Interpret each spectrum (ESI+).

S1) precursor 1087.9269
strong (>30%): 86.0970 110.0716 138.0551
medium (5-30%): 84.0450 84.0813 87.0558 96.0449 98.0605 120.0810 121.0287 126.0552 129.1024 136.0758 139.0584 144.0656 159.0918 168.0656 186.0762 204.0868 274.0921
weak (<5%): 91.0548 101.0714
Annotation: Fragments with one fitting formula: 168.0656 C8H10NO3+, 159.0918 C10H11N2+, 144.0656 C6H10NO3+, 138.0551 C7H8NO2+, 136.0758 C8H10NO+, 126.0552 C6H8NO2+, 120.0810 C8H10N+, 110.0716 C5H8N3+, 98.0605 C5H8NO+, 96.0449 C5H6NO+, 87.0558 C3H7N2O+, 86.0970 C5H12N+, 84.0813 C5H10N+, 84.0450 C4H6NO+. No confident formula. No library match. RT 26.1 min.

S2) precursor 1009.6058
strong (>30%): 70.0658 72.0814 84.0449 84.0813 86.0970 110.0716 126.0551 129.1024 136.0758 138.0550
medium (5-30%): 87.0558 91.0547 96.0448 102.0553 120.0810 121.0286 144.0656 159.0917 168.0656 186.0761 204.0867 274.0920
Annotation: Fragments with one fitting formula: 168.0656 C8H10NO3+, 159.0917 C10H11N2+, 144.0656 C6H10NO3+, 138.0550 C7H8NO2+, 136.0758 C8H10NO+, 126.0551 C6H8NO2+, 120.0810 C8H10N+, 110.0716 C5H8N3+, 102.0553 C4H8NO2+, 96.0448 C5H6NO+, 91.0547 C7H7+, 87.0558 C3H7N2O+, 86.0970 C5H12N+, 84.0813 C5H10N+, 84.0449 C4H6NO+. No confident formula. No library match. RT 26.1 min.

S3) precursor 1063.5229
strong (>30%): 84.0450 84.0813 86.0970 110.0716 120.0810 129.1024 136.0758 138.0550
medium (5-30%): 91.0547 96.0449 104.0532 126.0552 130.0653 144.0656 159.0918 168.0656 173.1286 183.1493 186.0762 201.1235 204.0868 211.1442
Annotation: Fragments with one fitting formula: 173.1286 C8H17N2O2+, 168.0656 C8H10NO3+, 159.0918 C10H11N2+, 144.0656 C6H10NO3+, 138.0550 C7H8NO2+, 136.0758 C8H10NO+, 130.0653 C9H8N+, 126.0552 C6H8NO2+, 120.0810 C8H10N+, 110.0716 C5H8N3+, 96.0449 C5H6NO+, 91.0547 C7H7+, 86.0970 C5H12N+, 84.0813 C5H10N+, 84.0450 C4H6NO+. No confident formula. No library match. RT 26.8 min.

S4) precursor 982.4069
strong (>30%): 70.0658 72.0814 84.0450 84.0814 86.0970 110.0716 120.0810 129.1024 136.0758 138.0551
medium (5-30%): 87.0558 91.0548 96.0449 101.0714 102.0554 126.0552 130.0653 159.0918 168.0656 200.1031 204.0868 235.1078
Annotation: Fragments with one fitting formula: 168.0656 C8H10NO3+, 159.0918 C10H11N2+, 138.0551 C7H8NO2+, 136.0758 C8H10NO+, 130.0653 C9H8N+, 126.0552 C6H8NO2+, 120.0810 C8H10N+, 110.0716 C5H8N3+, 102.0554 C4H8NO2+, 101.0714 C4H9N2O+, 96.0449 C5H6NO+, 91.0548 C7H7+, 87.0558 C3H7N2O+, 86.0970 C5H12N+, 84.0814 C5H10N+, 84.0450 C4H6NO+. No confident formula. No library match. RT 27.2 min.

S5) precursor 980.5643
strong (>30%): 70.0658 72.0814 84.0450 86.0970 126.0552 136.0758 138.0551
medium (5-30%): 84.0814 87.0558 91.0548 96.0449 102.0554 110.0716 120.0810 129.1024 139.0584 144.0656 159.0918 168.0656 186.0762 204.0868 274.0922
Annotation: Fragments with one fitting formula: 168.0656 C8H10NO3+, 159.0918 C10H11N2+, 144.0656 C6H10NO3+, 138.0551 C7H8NO2+, 136.0758 C8H10NO+, 126.0552 C6H8NO2+, 120.0810 C8H10N+, 110.0716 C5H8N3+, 102.0554 C4H8NO2+, 96.0449 C5H6NO+, 91.0548 C7H7+, 87.0558 C3H7N2O+, 86.0970 C5H12N+, 84.0814 C5H10N+, 84.0450 C4H6NO+. No confident formula. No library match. RT 27.4 min.

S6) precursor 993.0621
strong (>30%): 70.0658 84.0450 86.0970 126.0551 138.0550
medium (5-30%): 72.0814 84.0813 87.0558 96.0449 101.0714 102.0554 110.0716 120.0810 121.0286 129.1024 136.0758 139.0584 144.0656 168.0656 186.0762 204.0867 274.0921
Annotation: Fragments with one fitting formula: 168.0656 C8H10NO3+, 144.0656 C6H10NO3+, 138.0550 C7H8NO2+, 136.0758 C8H10NO+, 126.0551 C6H8NO2+, 120.0810 C8H10N+, 110.0716 C5H8N3+, 102.0554 C4H8NO2+, 101.0714 C4H9N2O+, 96.0449 C5H6NO+, 87.0558 C3H7N2O+, 86.0970 C5H12N+, 84.0813 C5H10N+, 84.0450 C4H6NO+. No confident formula. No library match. RT 27.5 min.

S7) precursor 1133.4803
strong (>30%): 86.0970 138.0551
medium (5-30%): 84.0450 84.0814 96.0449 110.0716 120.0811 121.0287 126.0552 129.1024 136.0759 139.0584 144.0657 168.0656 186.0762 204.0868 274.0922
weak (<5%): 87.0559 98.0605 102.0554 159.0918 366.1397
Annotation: Fragments with one fitting formula: 168.0656 C8H10NO3+, 144.0657 C6H10NO3+, 138.0551 C7H8NO2+, 136.0759 C8H10NO+, 126.0552 C6H8NO2+, 120.0811 C8H10N+, 110.0716 C5H8N3+, 96.0449 C5H6NO+, 86.0970 C5H12N+, 84.0814 C5H10N+, 84.0450 C4H6NO+. No confident formula. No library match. RT 27.7 min.

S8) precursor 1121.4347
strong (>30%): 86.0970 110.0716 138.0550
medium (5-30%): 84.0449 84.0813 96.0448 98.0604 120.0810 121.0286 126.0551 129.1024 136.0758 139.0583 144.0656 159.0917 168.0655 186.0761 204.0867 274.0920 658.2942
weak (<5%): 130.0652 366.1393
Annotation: Fragments with one fitting formula: 168.0655 C8H10NO3+, 159.0917 C10H11N2+, 144.0656 C6H10NO3+, 138.0550 C7H8NO2+, 136.0758 C8H10NO+, 126.0551 C6H8NO2+, 120.0810 C8H10N+, 110.0716 C5H8N3+, 98.0604 C5H8NO+, 96.0448 C5H6NO+, 86.0970 C5H12N+, 84.0813 C5H10N+, 84.0449 C4H6NO+. No confident formula. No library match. RT 28.1 min.

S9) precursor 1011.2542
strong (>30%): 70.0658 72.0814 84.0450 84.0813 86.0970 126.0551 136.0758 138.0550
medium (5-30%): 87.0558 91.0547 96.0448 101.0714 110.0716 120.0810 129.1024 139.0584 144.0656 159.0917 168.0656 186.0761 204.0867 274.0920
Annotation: Fragments with one fitting formula: 168.0656 C8H10NO3+, 159.0917 C10H11N2+, 144.0656 C6H10NO3+, 138.0550 C7H8NO2+, 136.0758 C8H10NO+, 126.0551 C6H8NO2+, 120.0810 C8H10N+, 110.0716 C5H8N3+, 101.0714 C4H9N2O+, 96.0448 C5H6NO+, 91.0547 C7H7+, 87.0558 C3H7N2O+, 86.0970 C5H12N+, 84.0813 C5H10N+, 84.0450 C4H6NO+. No confident formula. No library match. RT 28.6 min.

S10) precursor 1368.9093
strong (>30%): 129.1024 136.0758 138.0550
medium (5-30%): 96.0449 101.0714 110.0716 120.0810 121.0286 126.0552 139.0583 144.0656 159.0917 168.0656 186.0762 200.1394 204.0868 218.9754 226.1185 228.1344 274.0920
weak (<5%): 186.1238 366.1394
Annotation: Fragments with one fitting formula: 168.0656 C8H10NO3+, 159.0917 C10H11N2+, 144.0656 C6H10NO3+, 138.0550 C7H8NO2+, 136.0758 C8H10NO+, 126.0552 C6H8NO2+, 120.0810 C8H10N+, 110.0716 C5H8N3+, 101.0714 C4H9N2O+, 96.0449 C5H6NO+. No confident formula. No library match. RT 28.8 min.

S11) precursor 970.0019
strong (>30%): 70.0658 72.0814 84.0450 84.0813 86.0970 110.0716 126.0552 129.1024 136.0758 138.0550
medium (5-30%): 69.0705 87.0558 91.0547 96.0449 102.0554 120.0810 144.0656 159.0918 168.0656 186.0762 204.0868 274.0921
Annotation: Fragments with one fitting formula: 168.0656 C8H10NO3+, 159.0918 C10H11N2+, 144.0656 C6H10NO3+, 138.0550 C7H8NO2+, 136.0758 C8H10NO+, 126.0552 C6H8NO2+, 120.0810 C8H10N+, 110.0716 C5H8N3+, 102.0554 C4H8NO2+, 96.0449 C5H6NO+, 91.0547 C7H7+, 87.0558 C3H7N2O+, 86.0970 C5H12N+, 84.0813 C5H10N+, 84.0450 C4H6NO+. No confident formula. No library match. RT 28.9 min.

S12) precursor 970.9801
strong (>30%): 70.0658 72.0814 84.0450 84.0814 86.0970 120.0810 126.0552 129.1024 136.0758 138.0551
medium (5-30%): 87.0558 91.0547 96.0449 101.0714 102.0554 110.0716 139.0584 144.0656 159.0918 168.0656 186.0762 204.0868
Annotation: Fragments with one fitting formula: 168.0656 C8H10NO3+, 159.0918 C10H11N2+, 144.0656 C6H10NO3+, 138.0551 C7H8NO2+, 136.0758 C8H10NO+, 126.0552 C6H8NO2+, 120.0810 C8H10N+, 110.0716 C5H8N3+, 102.0554 C4H8NO2+, 101.0714 C4H9N2O+, 96.0449 C5H6NO+, 91.0547 C7H7+, 87.0558 C3H7N2O+, 86.0970 C5H12N+, 84.0814 C5H10N+, 84.0450 C4H6NO+. No confident formula. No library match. RT 29.0 min.

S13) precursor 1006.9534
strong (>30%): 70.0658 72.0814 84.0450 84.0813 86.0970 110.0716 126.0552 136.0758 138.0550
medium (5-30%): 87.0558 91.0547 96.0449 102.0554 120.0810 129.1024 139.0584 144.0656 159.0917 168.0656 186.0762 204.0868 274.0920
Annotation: Fragments with one fitting formula: 168.0656 C8H10NO3+, 159.0917 C10H11N2+, 144.0656 C6H10NO3+, 138.0550 C7H8NO2+, 136.0758 C8H10NO+, 126.0552 C6H8NO2+, 120.0810 C8H10N+, 110.0716 C5H8N3+, 102.0554 C4H8NO2+, 96.0449 C5H6NO+, 91.0547 C7H7+, 87.0558 C3H7N2O+, 86.0970 C5H12N+, 84.0813 C5H10N+, 84.0450 C4H6NO+. No confident formula. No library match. RT 29.1 min.

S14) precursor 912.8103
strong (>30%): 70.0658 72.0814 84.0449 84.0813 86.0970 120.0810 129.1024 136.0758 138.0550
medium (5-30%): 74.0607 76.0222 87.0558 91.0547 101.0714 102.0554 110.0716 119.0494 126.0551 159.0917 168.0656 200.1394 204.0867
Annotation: Fragments with one fitting formula: 168.0656 C8H10NO3+, 159.0917 C10H11N2+, 138.0550 C7H8NO2+, 136.0758 C8H10NO+, 126.0551 C6H8NO2+, 120.0810 C8H10N+, 110.0716 C5H8N3+, 102.0554 C4H8NO2+, 101.0714 C4H9N2O+, 91.0547 C7H7+, 87.0558 C3H7N2O+, 86.0970 C5H12N+, 84.0813 C5H10N+, 84.0449 C4H6NO+. No confident formula. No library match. RT 29.4 min.

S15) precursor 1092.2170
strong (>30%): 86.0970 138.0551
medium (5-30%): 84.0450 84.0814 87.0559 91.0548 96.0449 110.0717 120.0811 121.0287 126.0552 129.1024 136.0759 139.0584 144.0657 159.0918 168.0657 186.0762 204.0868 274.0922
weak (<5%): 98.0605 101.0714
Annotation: Fragments with one fitting formula: 168.0657 C8H10NO3+, 159.0918 C10H11N2+, 144.0657 C6H10NO3+, 138.0551 C7H8NO2+, 136.0759 C8H10NO+, 126.0552 C6H8NO2+, 120.0811 C8H10N+, 110.0717 C5H8N3+, 96.0449 C5H6NO+, 91.0548 C7H7+, 87.0559 C3H7N2O+, 86.0970 C5H12N+, 84.0814 C5H10N+, 84.0450 C4H6NO+. No confident formula. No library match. RT 30.2 min.

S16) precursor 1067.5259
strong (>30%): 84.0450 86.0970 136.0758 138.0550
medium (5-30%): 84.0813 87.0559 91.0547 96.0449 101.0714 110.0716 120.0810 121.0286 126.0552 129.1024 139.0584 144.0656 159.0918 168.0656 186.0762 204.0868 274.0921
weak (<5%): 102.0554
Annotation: Fragments with one fitting formula: 168.0656 C8H10NO3+, 159.0918 C10H11N2+, 144.0656 C6H10NO3+, 138.0550 C7H8NO2+, 136.0758 C8H10NO+, 126.0552 C6H8NO2+, 120.0810 C8H10N+, 110.0716 C5H8N3+, 101.0714 C4H9N2O+, 96.0449 C5H6NO+, 91.0547 C7H7+, 87.0559 C3H7N2O+, 86.0970 C5H12N+, 84.0813 C5H10N+, 84.0450 C4H6NO+. No confident formula. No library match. RT 30.3 min.

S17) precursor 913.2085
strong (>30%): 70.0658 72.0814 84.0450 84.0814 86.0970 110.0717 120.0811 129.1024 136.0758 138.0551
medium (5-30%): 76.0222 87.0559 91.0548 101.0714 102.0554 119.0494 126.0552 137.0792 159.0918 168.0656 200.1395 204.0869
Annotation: Fragments with one fitting formula: 168.0656 C8H10NO3+, 159.0918 C10H11N2+, 138.0551 C7H8NO2+, 136.0758 C8H10NO+, 126.0552 C6H8NO2+, 120.0811 C8H10N+, 110.0717 C5H8N3+, 102.0554 C4H8NO2+, 101.0714 C4H9N2O+, 91.0548 C7H7+, 87.0559 C3H7N2O+, 86.0970 C5H12N+, 84.0814 C5H10N+, 84.0450 C4H6NO+. No confident formula. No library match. RT 30.7 min.

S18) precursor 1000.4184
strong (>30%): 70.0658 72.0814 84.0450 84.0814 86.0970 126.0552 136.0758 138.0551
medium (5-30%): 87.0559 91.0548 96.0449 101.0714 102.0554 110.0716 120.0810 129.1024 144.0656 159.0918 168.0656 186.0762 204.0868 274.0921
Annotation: Fragments with one fitting formula: 168.0656 C8H10NO3+, 159.0918 C10H11N2+, 144.0656 C6H10NO3+, 138.0551 C7H8NO2+, 136.0758 C8H10NO+, 126.0552 C6H8NO2+, 120.0810 C8H10N+, 110.0716 C5H8N3+, 102.0554 C4H8NO2+, 101.0714 C4H9N2O+, 96.0449 C5H6NO+, 91.0548 C7H7+, 87.0559 C3H7N2O+, 86.0970 C5H12N+, 84.0814 C5H10N+, 84.0450 C4H6NO+. No confident formula. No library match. RT 30.7 min.

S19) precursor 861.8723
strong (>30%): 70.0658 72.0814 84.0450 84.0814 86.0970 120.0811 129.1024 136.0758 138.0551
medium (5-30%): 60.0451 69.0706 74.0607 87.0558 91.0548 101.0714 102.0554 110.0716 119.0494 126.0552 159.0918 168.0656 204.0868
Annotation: Fragments with one fitting formula: 168.0656 C8H10NO3+, 159.0918 C10H11N2+, 138.0551 C7H8NO2+, 136.0758 C8H10NO+, 126.0552 C6H8NO2+, 120.0811 C8H10N+, 110.0716 C5H8N3+, 102.0554 C4H8NO2+, 101.0714 C4H9N2O+, 91.0548 C7H7+, 87.0558 C3H7N2O+, 86.0970 C5H12N+, 84.0814 C5H10N+, 84.0450 C4H6NO+. No confident formula. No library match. RT 30.9 min.

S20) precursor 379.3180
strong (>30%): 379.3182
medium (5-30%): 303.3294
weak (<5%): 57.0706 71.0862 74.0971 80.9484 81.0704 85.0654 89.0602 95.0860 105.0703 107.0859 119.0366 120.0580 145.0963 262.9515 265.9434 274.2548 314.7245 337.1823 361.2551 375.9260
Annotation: Fragments with one fitting formula: 107.0859 C8H11+, 105.0703 C8H9+, 95.0860 C7H11+, 89.0602 C4H9O2+, 85.0654 C5H9O+, 81.0704 C6H9+. No confident formula. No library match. RT 31.8 min.

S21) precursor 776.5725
strong (>30%): 89.0603 [C4H9O2+]
medium (5-30%): 57.0706 [C4H9+] 70.0658 71.0862 [C5H11+] 72.0815 73.0655 [C4H9O+] 85.1017 [C6H13+] 86.0970 87.0446 [C4H7O2+] 133.0861 [C6H13O3+] 136.0758 177.1123 [C8H17O4+] 217.7880 217.7945 217.7957 303.3295
weak (<5%): 84.0814 117.0913 [C6H13O2+] 120.0811 129.1024 217.7859 217.7932
Annotation: C38H82NO14+; most likely C38H78O14 as [M+NH4]+. No structure assigned. (p = 0.88). RT 32.1 min.
Candidates for C38H78O14 [M+NH4]+, with the chance of each: CCCCCCCCCCCCOCCOCCOCCOCCOCCOCCOCCOCCOCCOCCOCCOCCOCCO (0.30) | not listed (0.70)

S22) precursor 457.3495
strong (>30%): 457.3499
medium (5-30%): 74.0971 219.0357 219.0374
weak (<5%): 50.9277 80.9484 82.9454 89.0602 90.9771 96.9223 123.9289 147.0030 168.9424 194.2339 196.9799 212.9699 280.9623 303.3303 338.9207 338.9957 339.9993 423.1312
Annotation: The ion is C24H50NaO6+. Another ion of the same compound would help confirm this. RT 34.0 min.

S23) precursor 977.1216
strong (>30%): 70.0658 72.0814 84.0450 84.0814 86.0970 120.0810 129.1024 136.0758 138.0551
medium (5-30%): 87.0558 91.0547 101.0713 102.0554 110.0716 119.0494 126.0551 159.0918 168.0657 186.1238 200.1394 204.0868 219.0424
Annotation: Fragments with one fitting formula: 168.0657 C8H10NO3+, 159.0918 C10H11N2+, 138.0551 C7H8NO2+, 136.0758 C8H10NO+, 126.0551 C6H8NO2+, 120.0810 C8H10N+, 110.0716 C5H8N3+, 102.0554 C4H8NO2+, 101.0713 C4H9N2O+, 91.0547 C7H7+, 87.0558 C3H7N2O+, 86.0970 C5H12N+, 84.0814 C5H10N+, 84.0450 C4H6NO+. No confident formula. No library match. RT 36.7 min.

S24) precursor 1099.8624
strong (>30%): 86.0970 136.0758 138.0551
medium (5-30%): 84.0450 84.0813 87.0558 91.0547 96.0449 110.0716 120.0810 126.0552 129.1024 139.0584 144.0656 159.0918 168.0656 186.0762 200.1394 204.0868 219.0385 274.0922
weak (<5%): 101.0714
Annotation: Fragments with one fitting formula: 168.0656 C8H10NO3+, 159.0918 C10H11N2+, 144.0656 C6H10NO3+, 138.0551 C7H8NO2+, 136.0758 C8H10NO+, 126.0552 C6H8NO2+, 120.0810 C8H10N+, 110.0716 C5H8N3+, 96.0449 C5H6NO+, 91.0547 C7H7+, 87.0558 C3H7N2O+, 86.0970 C5H12N+, 84.0813 C5H10N+, 84.0450 C4H6NO+. No confident formula. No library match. RT 36.8 min.

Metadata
Organism or sample type: Vipera
Acquired on: Q Exactive HF
Preparation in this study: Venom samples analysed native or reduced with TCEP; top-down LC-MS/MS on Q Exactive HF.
Study design: Top-down proteomics of venoms from twelve Turkish viper species. Each venom was analysed native and after reduction with TCEP to characterise venom proteoforms including disulfide-bonded ones.
Sample: material: venom; treatment: reduced with TCEP
Project: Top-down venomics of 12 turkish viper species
Tags: Venom, Top-down proteomics, Top-down venomics
Repository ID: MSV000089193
